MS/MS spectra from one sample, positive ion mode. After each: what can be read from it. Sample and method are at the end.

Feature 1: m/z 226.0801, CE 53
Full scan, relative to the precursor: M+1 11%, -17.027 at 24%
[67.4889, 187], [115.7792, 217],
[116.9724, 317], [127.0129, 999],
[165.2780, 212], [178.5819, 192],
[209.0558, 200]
Ion formula C12H15ClNO+; adduct and structure open. What was isolated is the M+2 isotope of that ion. Retention 28.2 min.

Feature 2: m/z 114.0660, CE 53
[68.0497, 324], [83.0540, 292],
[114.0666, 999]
Ion formula C4H8N3O+; adduct and structure open. A better scan would help confirm this. The spectrum may be mixed. Retention 28.3 min.

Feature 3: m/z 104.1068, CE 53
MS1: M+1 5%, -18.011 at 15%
[58.0656, 176] [C3H8N+ (C2H6O lost)], [59.0734, 21],
[60.0812, 321] [C3H10N+ (C2H4O lost)], [104.1074, 999] [precursor]
[M]+ of C5H14NO; best candidate, uncertain: Choline, C[N+](C)(C)CCO. Class: Organonitrogen compounds. Retention 28.3 min.
Ranked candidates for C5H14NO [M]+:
- Choline, C[N+](C)(C)CCO: 0.67
- not listed: 0.33

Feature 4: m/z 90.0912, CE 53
[57.0578, 84], [57.9838, 67],
[70.0657, 100], [72.0811, 999] [C4H10N+ (H2O lost)],
[90.0916, 591] [precursor]
Tentatively Dimethylethanolamine, CN(C)CCO or a related isomer (C4H11NO, [M+H]+). Class: Organonitrogen compounds. The spectrum may be mixed. Retention 28.2 min.
Ranked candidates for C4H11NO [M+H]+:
- Dimethylethanolamine, CN(C)CCO: 0.45
- not listed: 0.55

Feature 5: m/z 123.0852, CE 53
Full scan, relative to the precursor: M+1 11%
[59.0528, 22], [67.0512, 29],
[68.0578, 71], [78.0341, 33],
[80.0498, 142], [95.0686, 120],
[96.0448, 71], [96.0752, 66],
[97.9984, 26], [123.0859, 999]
Precursor loses HCN to 96.0752. Formula: undetermined. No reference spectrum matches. Retention 28.3 min.

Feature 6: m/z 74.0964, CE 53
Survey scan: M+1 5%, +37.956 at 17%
[56.0500, 87], [57.0339, 29],
[57.0703, 98] [C4H9+ (NH3 lost)], [58.0656, 74] [C3H8N+ (CH4 lost)],
[59.0734, 62], [59.6428, 29],
[68.1633, 28], [69.0889, 34],
[74.0967, 999] [precursor]
Ion formula C4H12N+; adduct and structure open. Retention 28.3 min.
Ranked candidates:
- Tetramethylammonium, C[N+](C)(C)C as [M]+: 0.30
- N,N-Dimethylethylamine, CCN(C)C as [M+H]+: 0.09
- not listed: 0.61

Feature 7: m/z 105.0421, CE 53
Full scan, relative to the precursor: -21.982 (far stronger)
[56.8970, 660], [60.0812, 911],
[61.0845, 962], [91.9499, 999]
Ion formula C4H6N2Na+; adduct and structure open. Another ion of the same compound would help confirm this. Much of the strong signal is not assigned to this ion. Retention 28.4 min.

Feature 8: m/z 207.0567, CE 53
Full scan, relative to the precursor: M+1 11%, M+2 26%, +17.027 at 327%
[65.9963, 133], [91.9493, 216],
[99.9980, 151], [115.0544, 187] [C9H7+ (C3H5ClO lost)],
[125.0156, 999] [C7H6Cl+ (C5H6O lost)], [129.0703, 186] [C10H9+ (C2H3ClO lost)],
[138.9731, 138], [165.0915, 160]
Ion formula C12H12ClO+; adduct and structure open. A better scan would help confirm this. Retention 28.3 min.

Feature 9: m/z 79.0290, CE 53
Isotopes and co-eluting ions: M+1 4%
[52.0187, 999] [C3H2N+ (HCN lost)], [56.2992, 66],
[67.9798, 95], [79.0294, 78] [precursor]
Ion formula C4H3N2+; adduct and structure open. A better scan would help confirm this. Retention 28.3 min.
Ranked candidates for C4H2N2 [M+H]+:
- fumaronitrile, N#CC=CC#N: 0.10
- 2,6-diazabicyclo[2.2.0]hexa-1(6),2,4-triene, c1nc2ncc1-2: 0.05
- not listed: 0.85

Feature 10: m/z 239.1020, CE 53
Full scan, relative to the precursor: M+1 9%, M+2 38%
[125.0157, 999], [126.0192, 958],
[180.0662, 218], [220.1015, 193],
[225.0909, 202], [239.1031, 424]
Ion formula C13H17ClNO+; adduct and structure open. What was isolated is the M+1 isotope of that ion. Retention 28.4 min.

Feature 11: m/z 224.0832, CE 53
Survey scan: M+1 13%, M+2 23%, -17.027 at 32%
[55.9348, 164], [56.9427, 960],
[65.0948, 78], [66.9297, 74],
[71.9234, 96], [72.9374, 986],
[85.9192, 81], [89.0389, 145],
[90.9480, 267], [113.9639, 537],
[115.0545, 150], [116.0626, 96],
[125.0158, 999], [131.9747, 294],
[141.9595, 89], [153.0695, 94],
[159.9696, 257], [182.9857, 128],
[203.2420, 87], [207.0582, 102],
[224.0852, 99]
Precursor loses NH3 to 207.0582. Formula: undetermined. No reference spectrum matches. Retention 28.4 min.

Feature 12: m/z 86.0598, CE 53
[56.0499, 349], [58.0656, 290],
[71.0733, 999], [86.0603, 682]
Likely formula C4H7NO ([M+H]+, ion C4H8NO+). The spectrum may be mixed. Retention 28.3 min.

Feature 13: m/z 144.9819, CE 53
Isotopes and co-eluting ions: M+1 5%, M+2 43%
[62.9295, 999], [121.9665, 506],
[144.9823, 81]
Reads as inorganic or metal-containing ion. Retention 28.3 min.

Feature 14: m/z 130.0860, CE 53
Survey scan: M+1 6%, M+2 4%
[55.9041, 393], [57.0702, 446] [C4H9+ (C2H3NO2 lost)],
[57.0754, 391], [71.0131, 999] [C3H3O2+ (C3H9N lost)],
[84.0809, 860] [C5H10N+ (CH2O2 lost)]
Likely formula C6H11NO2 ([M+H]+, ion C6H12NO2+). Retention 28.4 min.
Ranked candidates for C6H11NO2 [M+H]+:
- Pipecolic acid, O=C(O)C1CCCCN1: 0.11
- 2-formyl-3-methylbutanamide, CC(C)C(C=O)C(N)=O: 0.03
- not listed: 0.86

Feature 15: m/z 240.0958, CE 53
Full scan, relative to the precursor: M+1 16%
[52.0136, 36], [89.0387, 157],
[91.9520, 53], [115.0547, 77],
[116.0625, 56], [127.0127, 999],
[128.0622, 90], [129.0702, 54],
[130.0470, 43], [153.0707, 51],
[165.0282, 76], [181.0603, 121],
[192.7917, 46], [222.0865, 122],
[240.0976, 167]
Ion formula C13H17ClNO+; adduct and structure open. What was isolated is the M+2 isotope of that ion. Retention 28.3 min.

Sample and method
Sample origin: Rattus norvegicus
Acquired on: Thermo Q Exactive Orbitrap
Preparation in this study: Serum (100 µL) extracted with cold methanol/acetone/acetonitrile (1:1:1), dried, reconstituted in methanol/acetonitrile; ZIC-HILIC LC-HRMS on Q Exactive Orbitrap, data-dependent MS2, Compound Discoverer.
Material: serum
Treatment: vehicle (saline)
Health: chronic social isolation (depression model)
Time: 3 weeks treatment
Run details: group: Chronic social isolation
Dataset: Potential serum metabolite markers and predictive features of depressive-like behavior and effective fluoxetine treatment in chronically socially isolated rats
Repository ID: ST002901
